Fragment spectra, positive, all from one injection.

MsmsSpectrum(Title=1, ParentMz=184.0604, ChargeState="1+", masses=np.array([82.066, 92.050, 110.060, 120.045, 138.055, 156.066, 166.049, 184.060]), heights=np.array([3, 5, 3, 5, 61, 29, 5, 100]), label=["C5H8N+", "C6H6N+", "C6H8NO+", "C7H6NO+", "C7H8NO2+", "C7H10NO3+", "", "precursor"])
Call: Likely formula C8H9NO4 ([M+H]+, ion C8H10NO4+). (p = 0.88). RT = 240 s

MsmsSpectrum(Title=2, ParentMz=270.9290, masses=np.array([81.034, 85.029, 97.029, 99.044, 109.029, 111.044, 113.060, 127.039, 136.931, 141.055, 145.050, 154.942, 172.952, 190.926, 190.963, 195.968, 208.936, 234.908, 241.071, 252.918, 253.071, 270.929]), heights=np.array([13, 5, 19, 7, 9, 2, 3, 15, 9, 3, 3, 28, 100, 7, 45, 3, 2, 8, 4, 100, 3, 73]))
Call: Likely inorganic or metal-containing ion. (p = 0.80). RT = 243 s

MsmsSpectrum(Title=3, ParentMz=775.2504, ChargeState="1+", masses=np.array([81.034, 85.029, 91.040, 97.029, 99.045, 103.039, 109.029, 111.044, 127.039, 145.050, 163.061, 229.070, 241.071, 253.070, 271.081, 274.978, 289.091, 307.102, 397.123]), heights=np.array([9, 27, 6, 64, 4, 4, 10, 2, 100, 78, 5, 3, 10, 18, 7, 2, 6, 24, 2]), label=["C5H5O+", "C4H5O2+", "C3H7O3+", "C5H5O2+", "", "C4H7O3+", "C6H5O2+", "", "C6H7O3+", "C6H9O4+", "C6H11O5+", "", "C11H13O6+", "", "C12H15O7+", "", "", "", ""])
Call: Tentative composition C30H47O23+. (p = 0.64). RT = 246 s.
Possible structures (probability): 18% OCC1OC(OC2C3COC2C(O)C(OC2C(O)C(CO)OC(OC4C5COC4C(O)C(O)O5)C2O)O3)C(O)C(OC2OC3COC(C3O)C2O)C1O as [M+H]+; 5% OCC1OC(OC2C3COC2C(O)C(OC2C(O)C(CO)OC(OC4C5COC4C(O)C(OC4C(O)C(O)OC(CO)C4O)O5)C2O)O3)C(O)C(O)C1O as [M+H-H2O]+; 77% other

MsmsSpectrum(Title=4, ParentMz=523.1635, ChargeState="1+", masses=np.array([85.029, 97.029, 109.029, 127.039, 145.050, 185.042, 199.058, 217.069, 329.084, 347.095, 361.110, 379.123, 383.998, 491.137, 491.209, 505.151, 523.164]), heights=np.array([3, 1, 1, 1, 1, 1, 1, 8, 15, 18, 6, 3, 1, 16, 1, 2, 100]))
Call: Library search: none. No formula scored well. Small ions: 127.039 C6H7O3+, 85.029 C4H5O2+. RT = 248 s

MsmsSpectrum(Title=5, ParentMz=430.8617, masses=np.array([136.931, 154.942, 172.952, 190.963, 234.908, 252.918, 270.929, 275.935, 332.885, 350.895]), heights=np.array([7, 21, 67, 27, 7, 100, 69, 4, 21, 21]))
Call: Likely inorganic or metal-containing ion. (p = 0.80). RT = 241 s

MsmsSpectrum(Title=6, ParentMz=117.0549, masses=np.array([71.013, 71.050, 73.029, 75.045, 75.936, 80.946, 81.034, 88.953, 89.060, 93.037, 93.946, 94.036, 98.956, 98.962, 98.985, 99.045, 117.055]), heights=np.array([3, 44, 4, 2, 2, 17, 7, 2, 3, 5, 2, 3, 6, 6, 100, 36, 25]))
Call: Ion formula C5H9O3+; adduct and structure open. This scan alone may not settle the call. RT = 234 s

MsmsSpectrum(Title=7, ParentMz=174.0761, ChargeState="1+", masses=np.array([82.066, 128.071, 174.076]), heights=np.array([23, 100, 25]), label=["C5H8N+", "C6H10NO2+", "precursor"])
Call: Likely formula C7H11NO4 ([M+H]+, ion C7H12NO4+). Class: Carboxylic acids and derivatives. (p = 0.85). RT = 216 s

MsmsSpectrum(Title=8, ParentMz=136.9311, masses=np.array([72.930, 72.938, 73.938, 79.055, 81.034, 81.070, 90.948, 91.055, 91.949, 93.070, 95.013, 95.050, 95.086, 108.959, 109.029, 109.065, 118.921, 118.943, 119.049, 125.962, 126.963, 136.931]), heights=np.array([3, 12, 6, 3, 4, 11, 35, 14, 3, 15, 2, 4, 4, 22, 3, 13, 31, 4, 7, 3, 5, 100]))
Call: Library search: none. No formula scored well. Mass differences fit H2O to 118.921. RT = 238 s

MsmsSpectrum(Title=9, ParentMz=226.1548, ChargeState="1+", masses=np.array([70.066, 84.081, 125.071, 153.065, 154.074, 181.134, 209.128, 226.155]), heights=np.array([13, 13, 30, 2, 4, 8, 100, 60]), label=["C4H8N+", "C5H10N+", "C6H9N2O+", "", "", "C10H17N2O+", "C11H17N2O2+", "precursor"])
Call: Likely formula C11H19N3O2 ([M+H]+, ion C11H20N3O2+). Class: Carboxylic acids and derivatives. (p = 0.83). RT = 210 s.
Possible structures for C11H19N3O2 [M+H]+ (probability): 30% NCCCCC1NC(=O)C2CCCN2C1=O; 70% other

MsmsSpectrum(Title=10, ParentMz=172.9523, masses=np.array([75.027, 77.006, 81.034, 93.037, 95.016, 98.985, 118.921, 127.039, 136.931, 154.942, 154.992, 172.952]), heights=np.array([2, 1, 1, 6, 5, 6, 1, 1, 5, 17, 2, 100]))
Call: Probably not a sample metabolite as such: iron adduct ion, FeC2H3N3O3+. (p = 0.72). RT = 240 s

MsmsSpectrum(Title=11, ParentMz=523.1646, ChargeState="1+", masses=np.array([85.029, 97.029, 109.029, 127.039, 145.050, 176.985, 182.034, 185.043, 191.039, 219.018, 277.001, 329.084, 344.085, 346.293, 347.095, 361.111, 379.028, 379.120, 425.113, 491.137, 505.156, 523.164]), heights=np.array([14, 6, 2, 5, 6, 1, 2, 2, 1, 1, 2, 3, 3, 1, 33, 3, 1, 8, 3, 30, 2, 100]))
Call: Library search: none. No formula scored well. Small ions: 145.050 C6H9O4+, 127.039 C6H7O3+, 109.029 C6H5O2+, 97.029 C5H5O2+, 85.029 C4H5O2+. RT = 224 s

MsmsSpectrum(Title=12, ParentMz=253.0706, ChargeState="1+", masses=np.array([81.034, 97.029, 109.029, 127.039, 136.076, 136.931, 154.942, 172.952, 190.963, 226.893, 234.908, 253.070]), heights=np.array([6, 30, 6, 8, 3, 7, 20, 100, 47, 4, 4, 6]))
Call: Tentative composition C12H13O6+. This ion alone may not settle the call. Much of the strong signal is not assigned to this ion. RT = 235 s

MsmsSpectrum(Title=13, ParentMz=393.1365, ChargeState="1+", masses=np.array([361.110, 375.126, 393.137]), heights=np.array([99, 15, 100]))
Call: Tentative composition C14H26NaO11+. RT = 221 s

MsmsSpectrum(Title=14, ParentMz=128.0708, masses=np.array([70.038, 81.034, 82.037, 82.066, 98.032, 100.076, 105.004, 110.032, 116.972, 128.071]), heights=np.array([3, 3, 14, 100, 3, 6, 2, 17, 8, 46]), label=["", "", "", "C5H8N+", "", "C5H10NO+", "", "", "", "precursor"])
Call: Ion formula C6H10NO2+; adduct and structure open. This scan alone may not settle the call. (p = 0.97). RT = 214 s

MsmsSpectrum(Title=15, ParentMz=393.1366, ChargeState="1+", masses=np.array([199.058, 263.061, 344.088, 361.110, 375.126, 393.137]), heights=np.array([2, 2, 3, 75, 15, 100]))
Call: Ion formula C14H26NaO11+; adduct and structure open. RT = 245 s

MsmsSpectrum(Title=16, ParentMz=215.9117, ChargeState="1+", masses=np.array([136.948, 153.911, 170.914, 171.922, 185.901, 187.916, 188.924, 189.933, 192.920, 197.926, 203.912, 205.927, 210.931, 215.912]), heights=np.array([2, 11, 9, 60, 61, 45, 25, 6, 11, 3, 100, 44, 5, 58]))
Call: Likely inorganic or metal-containing ion. (p = 0.80). RT = 242 s

MsmsSpectrum(Title=17, ParentMz=775.2507, ChargeState="1+", masses=np.array([75.062, 81.034, 85.029, 91.040, 97.029, 99.044, 109.029, 127.039, 143.141, 145.050, 163.060, 241.070, 253.070, 271.081, 289.092, 307.103, 327.333, 333.914, 428.798, 559.867]), heights=np.array([4, 5, 28, 4, 56, 5, 7, 100, 3, 75, 8, 11, 21, 10, 5, 20, 4, 5, 4, 4]), label=["", "C5H5O+", "C4H5O2+", "", "C5H5O2+", "C5H7O2+", "C6H5O2+", "C6H7O3+", "", "C6H9O4+", "C6H11O5+", "C11H13O6+", "", "", "C12H17O8+", "C12H19O9+", "", "", "", ""])
Call: Tentative composition C30H47O23+. (p = 0.64). RT = 221 s.
Possible structures (probability): 18% OCC1OC(OC2C3COC2C(O)C(OC2C(O)C(CO)OC(OC4C5COC4C(O)C(O)O5)C2O)O3)C(O)C(OC2OC3COC(C3O)C2O)C1O as [M+H]+; 5% OCC1OC(OC2C3COC2C(O)C(OC2C(O)C(CO)OC(OC4C5COC4C(O)C(OC4C(O)C(O)OC(CO)C4O)O5)C2O)O3)C(O)C(O)C1O as [M+H-H2O]+; 77% other

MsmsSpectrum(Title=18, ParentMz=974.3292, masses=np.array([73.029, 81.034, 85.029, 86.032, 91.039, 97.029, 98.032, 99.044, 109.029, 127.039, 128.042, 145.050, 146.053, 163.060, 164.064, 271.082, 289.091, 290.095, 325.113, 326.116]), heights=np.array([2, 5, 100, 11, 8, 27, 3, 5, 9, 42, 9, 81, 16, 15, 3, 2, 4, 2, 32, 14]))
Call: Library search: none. No formula scored well. Small ions: 127.039 C6H7O3+, 109.029 C6H5O2+, 97.029 C5H5O2+, 91.039 C3H7O3+, 85.029 C4H5O2+, 81.034 C5H5O+. RT = 219 s

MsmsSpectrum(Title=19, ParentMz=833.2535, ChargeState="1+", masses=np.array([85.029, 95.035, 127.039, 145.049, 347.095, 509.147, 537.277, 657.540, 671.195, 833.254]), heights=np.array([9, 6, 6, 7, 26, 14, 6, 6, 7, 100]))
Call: Ion formula C30H50NaO25+; adduct and structure open. RT = 232 s

MsmsSpectrum(Title=20, ParentMz=225.0734, masses=np.array([81.034, 97.029, 98.985, 99.045, 116.995, 127.039, 147.042, 162.913, 167.032, 179.070, 196.933, 207.064, 225.073]), heights=np.array([2, 13, 73, 1, 2, 4, 2, 2, 8, 2, 2, 2, 100]), label=["", "C5H5O2+", "", "", "", "C6H7O3+", "", "", "C6H8NaO4+", "", "", "", "precursor"])
Call: Tentative composition C9H14NaO5+. (p = 0.74). RT = 247 s

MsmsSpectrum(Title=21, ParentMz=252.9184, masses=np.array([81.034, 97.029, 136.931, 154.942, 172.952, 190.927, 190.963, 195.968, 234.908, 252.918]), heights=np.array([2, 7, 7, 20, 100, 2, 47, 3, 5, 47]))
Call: Likely inorganic or metal-containing ion. (p = 0.80). RT = 239 s

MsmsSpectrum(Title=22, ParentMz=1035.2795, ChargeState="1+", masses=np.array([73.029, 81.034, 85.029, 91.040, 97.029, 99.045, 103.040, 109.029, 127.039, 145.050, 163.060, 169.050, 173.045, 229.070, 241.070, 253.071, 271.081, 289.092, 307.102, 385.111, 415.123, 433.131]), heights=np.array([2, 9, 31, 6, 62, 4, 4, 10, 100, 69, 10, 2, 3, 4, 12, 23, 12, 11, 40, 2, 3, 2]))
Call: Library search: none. No formula scored well. Small ions: 127.039 C6H7O3+, 109.029 C6H5O2+, 97.029 C5H5O2+, 91.040 C3H7O3+, 85.029 C4H5O2+, 81.034 C5H5O+. RT = 242 s

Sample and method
Source given for the study: Streptomyces
MS platform: Q Exactive
Study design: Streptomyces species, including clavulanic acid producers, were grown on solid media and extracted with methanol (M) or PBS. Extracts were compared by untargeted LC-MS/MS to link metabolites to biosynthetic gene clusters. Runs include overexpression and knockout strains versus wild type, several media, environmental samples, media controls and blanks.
Data set: Comparative genomics metabolomics analysis of Streptomyces species
Keywords: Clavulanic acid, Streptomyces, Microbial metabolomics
